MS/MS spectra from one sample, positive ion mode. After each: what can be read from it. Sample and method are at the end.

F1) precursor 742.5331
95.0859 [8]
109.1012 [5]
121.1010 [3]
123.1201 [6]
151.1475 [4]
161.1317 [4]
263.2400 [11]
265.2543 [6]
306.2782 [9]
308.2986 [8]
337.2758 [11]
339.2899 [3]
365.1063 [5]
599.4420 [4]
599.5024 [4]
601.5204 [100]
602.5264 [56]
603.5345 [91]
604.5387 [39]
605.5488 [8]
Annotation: By mass alone: 109.1012 C8H13+, 95.0859 C7H11+. It comes off at 580 s.

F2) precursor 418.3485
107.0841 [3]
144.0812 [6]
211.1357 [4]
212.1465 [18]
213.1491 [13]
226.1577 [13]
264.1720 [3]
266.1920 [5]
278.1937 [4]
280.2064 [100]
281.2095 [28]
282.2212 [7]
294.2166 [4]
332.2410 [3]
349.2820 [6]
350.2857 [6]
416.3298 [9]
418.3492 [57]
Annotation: Formula candidates: C30H44N+ (37% of fragment height). Top candidate: [M+H]+ of C30H43N. Assuming C30H44N+: assigned ions: 282.2212 C20H28N+, 280.2064 C20H26N+, 144.0812 C10H10N+. It comes off at 460 s.

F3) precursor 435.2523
81.0705 [9] C6H9+
93.0704 [5] C7H9+
95.0859 [19] C7H11+
98.9845 [45] H4O4P+
107.0850 [6] C8H11+
109.1009 [13] C8H13+
119.0854 [3]
121.1021 [7] C9H13+
123.1170 [9] C9H15+
133.1010 [8] C10H13+
135.1158 [6]
137.1336 [5]
147.1166 [5] C11H15+
149.1319 [5] C11H17+
151.1476 [3]
155.0108 [52] C3H8O5P+
161.1332 [7] C12H17+
163.1494 [4]
173.0208 [17] C3H10O6P+
175.1473 [3]
245.2262 [10] C18H29+
263.2373 [22] C18H31O+
264.2395 [6]
337.2743 [100] C21H37O3+ (loss of H3PO4)
338.2776 [24]
339.2799 [3]
Annotation: Tentatively the lipid LPA 18:2 (C21H39O7P, [M+H]+). It comes off at 427 s.

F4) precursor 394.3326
121.0526 [3]
124.0391 [74] C6H6NO2+
125.0431 [5]
138.0543 [2]
142.0502 [41] C6H8NO3+
143.0535 [2]
376.3210 [12] C24H42NO2+ (loss of H2O)
377.3277 [2]
394.3320 [100] C24H44NO3+ (precursor)
Annotation: Ion formula probably C24H44NO3+. It comes off at 550 s.

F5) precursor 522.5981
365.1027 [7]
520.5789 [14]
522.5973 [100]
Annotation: Composition C36H76N+; not identified further. A better scan would help confirm this. It comes off at 569 s.

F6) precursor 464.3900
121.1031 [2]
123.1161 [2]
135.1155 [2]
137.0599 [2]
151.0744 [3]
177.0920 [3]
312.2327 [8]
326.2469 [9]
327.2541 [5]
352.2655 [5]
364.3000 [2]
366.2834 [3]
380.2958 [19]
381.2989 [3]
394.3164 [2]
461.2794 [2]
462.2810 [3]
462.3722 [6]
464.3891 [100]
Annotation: Formula candidates: C32H50NO+ (40% of fragment height). Assuming C32H50NO+: assigned ions: 380.2958 C26H38NO+, 364.3000 C26H38N+, 326.2469 C22H32NO+, 312.2327 C21H30NO+, 123.1161 C9H15+. It comes off at 473 s.

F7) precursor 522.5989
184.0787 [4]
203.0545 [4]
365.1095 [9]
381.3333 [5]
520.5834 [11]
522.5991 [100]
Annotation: Composition C36H76N+; not identified further. It comes off at 570 s.

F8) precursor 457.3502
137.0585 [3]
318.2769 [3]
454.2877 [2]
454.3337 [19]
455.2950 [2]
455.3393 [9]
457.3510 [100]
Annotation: Ion formula probably C24H50NaO6+. This ion alone may not settle the call. It comes off at 511 s.

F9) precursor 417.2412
67.0559 [4]
81.0694 [8] C6H9+
93.0697 [6] C7H9+
95.0850 [18] C7H11+
98.9842 [35] H4O4P+
107.0843 [6]
109.1020 [16] C8H13+
119.0847 [5] C9H11+
121.1019 [9] C9H13+
122.1010 [4]
123.1170 [10] C9H15+
133.1004 [6] C10H13+
135.1148 [8]
137.0016 [3]
137.0591 [14] C8H9O2+
137.1328 [5] C10H17+
139.1094 [3]
147.1156 [10]
149.1345 [5]
153.0519 [3]
155.0110 [100] C3H8O5P+
161.1318 [10] C12H17+
163.1486 [7] C12H19+
168.0798 [4]
178.0986 [5]
181.0863 [9] C10H13O3+
194.0939 [6]
209.1172 [41] C12H17O3+
245.2261 [12] C18H29+
246.2266 [6]
263.2375 [30] C18H31O+
264.2396 [3]
Annotation: Ion formula probably C21H38O6P+. It comes off at 427 s.
Chance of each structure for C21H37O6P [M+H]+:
CPA(18:2(9Z,12Z)/0:0), CCCCCC=CCC=CCCCCCCCC(=O)OCC1COP(=O)(O)O1 43%
something else 57%

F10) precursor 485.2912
95.0508 [5]
137.0594 [41] C8H9O2+
149.0593 [8] C9H9O2+
187.0752 [5] C12H11O2+
191.0683 [6]
199.0738 [5]
203.0691 [4]
209.0611 [5]
227.0692 [6]
233.0814 [11] C13H13O4+
235.0731 [3]
241.0880 [4]
254.0581 [4]
255.0623 [5]
267.1015 [7] C17H15O3+
269.0818 [100] C16H13O4+
270.0856 [16]
285.1142 [6]
289.2165 [4] C19H29O2+
317.2157 [5]
449.2727 [5]
467.2808 [4] C29H39O5+ (loss of H2O)
Annotation: Ion formula probably C29H41O6+. This ion alone may not settle the call. It comes off at 486 s.

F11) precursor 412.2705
137.0589 [5] C8H9O2+
146.0723 [3]
151.0754 [100] C9H11O2+
152.0782 [10]
177.0910 [48] C11H13O2+
178.0942 [5]
191.1071 [15] C12H15O2+
205.1217 [3]
275.2004 [12] C18H27O2+
Annotation: Likely CCCCCC(CC(CCc1ccc(OC)c(OC)c1)OC(C)=O)OC(C)=O or a close isomer (C22H34O6, [M+NH4]+). Class: Fatty Acyls. It comes off at 450 s.
Chance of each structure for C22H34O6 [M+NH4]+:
CCCCCC(CC(CCc1ccc(OC)c(OC)c1)OC(C)=O)OC(C)=O 76%
something else 24%

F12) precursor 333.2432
91.0540 [5] C7H7+
105.0330 [4]
115.0565 [5]
117.0699 [26] C9H9+
119.0854 [38] C9H11+
120.0881 [8]
128.9996 [11]
131.0481 [3]
133.0635 [3]
136.0479 [6]
137.0592 [47] C8H9O2+
138.0608 [9]
143.0498 [3]
145.0647 [100] C10H9O+
146.0687 [14]
149.0600 [9] C9H9O2+
162.0667 [27] C10H10O2+•
163.0718 [5]
175.0757 [6] C11H11O2+
177.0910 [94] C11H13O2+
178.0937 [8]
179.0735 [5]
189.0917 [3]
212.2375 [6]
Annotation: Likely 10-Gingerol, CCCCCCCCCC(O)CC(=O)CCc1ccc(O)c(OC)c1 or a close isomer (C21H34O4, [M+H-H2O]+). Class: Phenols. It comes off at 440 s.
Chance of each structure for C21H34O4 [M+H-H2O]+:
10-Gingerol, CCCCCCCCCC(O)CC(=O)CCc1ccc(O)c(OC)c1 72%
something else 28%

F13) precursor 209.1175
91.0549 [32] C7H7+
103.0537 [20] C8H7+
105.0696 [16] C8H9+
107.0493 [40] C7H7O+
119.0495 [53] C8H7O+ (loss of C4H10O2)
121.0644 [29] C8H9O+ (loss of C4H8O2)
123.0437 [15] C7H7O2+ (loss of C5H10O)
123.0811 [15] C8H11O+ (loss of C4H6O2)
125.0593 [15] C7H9O2+ (loss of C5H8O)
131.0487 [20] C9H7O+ (loss of C3H10O2)
133.0280 [14]
133.0643 [22] C9H9O+ (loss of C3H8O2)
135.0805 [51] C9H11O+ (loss of C3H6O2)
136.0521 [32] C8H8O2+•
137.0583 [23]
146.0712 [11]
147.0436 [75] C9H7O2+ (loss of C3H10O)
147.0801 [43] C10H11O+ (loss of C2H6O2)
148.0510 [42] C9H8O2+•
149.0588 [31] C9H9O2+ (loss of C3H8O)
151.0408 [12]
151.0750 [100] C9H11O2+ (loss of C3H6O)
153.0544 [47] C8H9O3+ (loss of C4H8)
161.0595 [16] C10H9O2+ (loss of C2H8O)
162.0674 [12] C10H10O2+•
163.0751 [86] C10H11O2+ (loss of C2H6O)
164.0806 [12]
165.0541 [32] C9H9O3+ (loss of C3H8)
166.0625 [26] C9H10O3+•
168.0795 [20]
177.0899 [24]
178.0988 [80] C11H14O2+•
179.0702 [88] C10H11O3+ (loss of C2H6)
181.0864 [72] C10H13O3+ (loss of C2H4)
194.0946 [69] C11H14O3+•
209.1172 [12] C12H17O3+ (precursor)
Annotation: Likely formula C12H16O3 ([M+H]+, ion C12H17O3+). It comes off at 429 s.
Chance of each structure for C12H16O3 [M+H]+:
Isoelemicin, CC=Cc1cc(OC)c(OC)c(OC)c1 42%
alpha-Asarone, CC=Cc1cc(OC)c(OC)cc1OC 17%
something else 41%

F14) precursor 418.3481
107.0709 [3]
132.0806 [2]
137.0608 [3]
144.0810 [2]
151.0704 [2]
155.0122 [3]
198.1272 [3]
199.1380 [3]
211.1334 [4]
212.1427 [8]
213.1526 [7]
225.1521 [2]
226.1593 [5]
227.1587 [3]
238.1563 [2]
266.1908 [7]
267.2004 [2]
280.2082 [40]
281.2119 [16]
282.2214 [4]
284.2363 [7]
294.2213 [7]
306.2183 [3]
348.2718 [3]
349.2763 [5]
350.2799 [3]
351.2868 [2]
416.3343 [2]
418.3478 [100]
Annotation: By mass alone: 144.0810 C10H10N+, 132.0806 C9H10N+. It comes off at 475 s.

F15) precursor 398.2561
131.0490 [12] C9H7O+
137.0595 [100] C8H9O2+
138.0630 [8]
145.0648 [4] C10H9O+
163.0755 [40] C10H11O2+
164.0794 [4]
177.0910 [12] C11H13O2+
261.1855 [14] C17H25O2+
Annotation: Tentatively Diacetoxy-6-gingerdiol, CCCCCC(CC(CCc1ccc(O)c(OC)c1)OC(C)=O)OC(C)=O or a related isomer (C21H32O6, [M+NH4]+). It comes off at 422 s.
Chance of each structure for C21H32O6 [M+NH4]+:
Diacetoxy-6-gingerdiol, CCCCCC(CC(CCc1ccc(O)c(OC)c1)OC(C)=O)OC(C)=O 65%
something else 35%

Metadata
Source given for the study: food metagenome
Instrument: maXis
Sample metadata: method: C18 reverse phase, positive ESI, maXis Impact HD; material: food; extract: ethanol-water
Study: GFOP - Food - Plate1-26;28
